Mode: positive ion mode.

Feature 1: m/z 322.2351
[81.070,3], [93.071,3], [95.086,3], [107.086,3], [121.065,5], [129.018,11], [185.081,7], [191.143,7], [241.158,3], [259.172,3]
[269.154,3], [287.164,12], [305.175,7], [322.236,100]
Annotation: The ion is C17H33NNaO3+. This ion alone may not settle the call. Retention 508 s.

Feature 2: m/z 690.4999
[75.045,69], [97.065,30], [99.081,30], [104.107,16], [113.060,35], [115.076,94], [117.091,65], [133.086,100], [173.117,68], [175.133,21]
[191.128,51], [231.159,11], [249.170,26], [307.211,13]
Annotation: Likely formula C33H68O13 ([M+NH4]+, ion C33H72NO13+). Retention 493 s.
Assigned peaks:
  m/z 75.045 C3H7O2+
  m/z 97.065 C6H9O+
  m/z 99.081 C6H11O+
  m/z 113.060 C6H9O2+
  m/z 115.076 C6H11O2+
  m/z 117.091 C6H13O2+
  m/z 133.086 C6H13O3+
  m/z 173.117 C9H17O3+
  m/z 175.133 C9H19O3+
  m/z 191.128 C9H19O4+
  m/z 231.159 C12H23O4+
  m/z 249.170 C12H25O5+
  m/z 307.211 C15H31O6+

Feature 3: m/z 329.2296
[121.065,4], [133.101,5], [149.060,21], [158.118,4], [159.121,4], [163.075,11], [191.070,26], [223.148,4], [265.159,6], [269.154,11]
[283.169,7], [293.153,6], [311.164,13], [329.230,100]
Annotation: The ion is C16H34NaO5+. This ion alone may not settle the call. Retention 541 s.

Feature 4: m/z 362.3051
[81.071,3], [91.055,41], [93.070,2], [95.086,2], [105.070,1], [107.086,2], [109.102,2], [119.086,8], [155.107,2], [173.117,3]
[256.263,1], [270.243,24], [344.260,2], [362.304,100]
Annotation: Tentatively C[N+](C)(CCCCCCCCCCCCCC(=O)O)Cc1ccccc1 or a related isomer (C23H40NO2, [M]+). Retention 529 s.
Candidates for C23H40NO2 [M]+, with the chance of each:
  C[N+](C)(CCCCCCCCCCCCCC(=O)O)Cc1ccccc1 67%
  something else 33%
Assigned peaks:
  m/z 81.071 C6H9+
  m/z 91.055 C7H7+
  m/z 93.070 C7H9+
  m/z 95.086 C7H11+
  m/z 107.086 C8H11+
  m/z 109.102 C8H13+
  m/z 119.086 C9H11+
  m/z 155.107 C9H15O2+
  m/z 270.243 C16H32NO2+ (C7H8 lost)
  m/z 362.304 C23H40NO2+ precursor

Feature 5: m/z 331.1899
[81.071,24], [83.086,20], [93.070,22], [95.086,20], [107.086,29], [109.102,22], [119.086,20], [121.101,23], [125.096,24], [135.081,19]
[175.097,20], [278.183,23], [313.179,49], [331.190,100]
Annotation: The ion is C20H27O4+. Retention 529 s.
Assigned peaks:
  m/z 81.071 C6H9+
  m/z 83.086 C6H11+
  m/z 93.070 C7H9+
  m/z 95.086 C7H11+
  m/z 107.086 C8H11+
  m/z 109.102 C8H13+
  m/z 119.086 C9H11+
  m/z 121.101 C9H13+
  m/z 125.096 C8H13O+
  m/z 135.081 C9H11O+ (C11H16O3 lost)
  m/z 175.097 C8H15O4+ (C12H12 lost)
  m/z 331.190 C20H27O4+ precursor

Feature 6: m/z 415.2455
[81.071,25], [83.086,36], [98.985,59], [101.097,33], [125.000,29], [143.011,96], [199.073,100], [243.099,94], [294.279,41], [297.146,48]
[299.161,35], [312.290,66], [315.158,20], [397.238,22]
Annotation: [M+H]+ of C18H39O8P; best candidate, uncertain: bis(2-butoxyethyl) 2-(3-hydroxybutoxy)ethyl phosphate, CCCCOCCOP(=O)(OCCOCCCC)OCCOCCC(C)O. Likely class: Organic phosphoric acids and derivatives. Retention 539 s.
Candidates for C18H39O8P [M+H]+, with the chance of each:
  bis(2-butoxyethyl) 2-(3-hydroxybutoxy)ethyl phosphate, CCCCOCCOP(=O)(OCCOCCCC)OCCOCCC(C)O 56%
  bis(2-butoxyethyl) 2-(4-hydroxybutoxy)ethyl phosphate, CCCCOCCOP(=O)(OCCOCCCC)OCCOCCCCO 10%
  bis(2-butoxyethyl) 2-(1-hydroxybutoxy)ethyl phosphate, CCCCOCCOP(=O)(OCCOCCCC)OCCOC(O)CCC 5%
  bis(2-butoxyethyl) 2-(2-hydroxybutoxy)ethyl phosphate, CCCCOCCOP(=O)(OCCOCCCC)OCCOCC(O)CC (in silico) 4%
  something else 25%
Assigned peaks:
  m/z 81.071 C6H9+
  m/z 83.086 C6H11+
  m/z 98.985 H4O4P+
  m/z 101.097 C6H13O+
  m/z 125.000 C2H6O4P+
  m/z 143.011 C2H8O5P+
  m/z 199.073 C6H16O5P+
  m/z 243.099 C8H20O6P+ (C10H20O2 lost)
  m/z 297.146 C12H26O6P+ (C6H14O2 lost)
  m/z 299.161 C12H28O6P+ (C6H12O2 lost)
  m/z 315.158 C12H28O7P+ (C6H12O lost)

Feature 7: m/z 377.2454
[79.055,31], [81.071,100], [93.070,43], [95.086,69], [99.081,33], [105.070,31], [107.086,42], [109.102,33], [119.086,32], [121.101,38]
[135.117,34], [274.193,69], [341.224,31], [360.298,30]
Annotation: Low-mass fragments fit 135.117 C10H15+, 121.101 C9H13+, 119.086 C9H11+, 109.102 C8H13+, 107.086 C8H11+, 105.070 C8H9+, 99.081 C6H11O+, 95.086 C7H11+, 93.070 C7H9+. Retention 537 s.

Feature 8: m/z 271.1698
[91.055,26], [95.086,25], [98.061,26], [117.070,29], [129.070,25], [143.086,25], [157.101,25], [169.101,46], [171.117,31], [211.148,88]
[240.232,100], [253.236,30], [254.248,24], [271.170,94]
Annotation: Tentative composition C18H23O2+. Retention 544 s.
Candidates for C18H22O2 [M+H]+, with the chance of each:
  Dienedione, CC12CCC3=C4CCC(=O)C=C4CCC3C1CCC2=O 19%
  something else 81%
Assigned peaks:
  m/z 91.055 C7H7+ (C11H16O2 lost)
  m/z 95.086 C7H11+ (C11H12O2 lost)
  m/z 117.070 C9H9+ (C9H14O2 lost)
  m/z 129.070 C10H9+ (C8H14O2 lost)
  m/z 143.086 C11H11+ (C7H12O2 lost)
  m/z 157.101 C12H13+ (C6H10O2 lost)
  m/z 169.101 C13H13+ (C5H10O2 lost)
  m/z 171.117 C13H15+ (C5H8O2 lost)
  m/z 211.148 C16H19+ (C2H4O2 lost)
  m/z 271.170 C18H23O2+ precursor

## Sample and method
Source given for the study: Lingulodinium
MS platform: Q Exactive
Material: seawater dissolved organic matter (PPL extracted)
Setting: coastal pier, red tide bloom
Method: positive mode
Project: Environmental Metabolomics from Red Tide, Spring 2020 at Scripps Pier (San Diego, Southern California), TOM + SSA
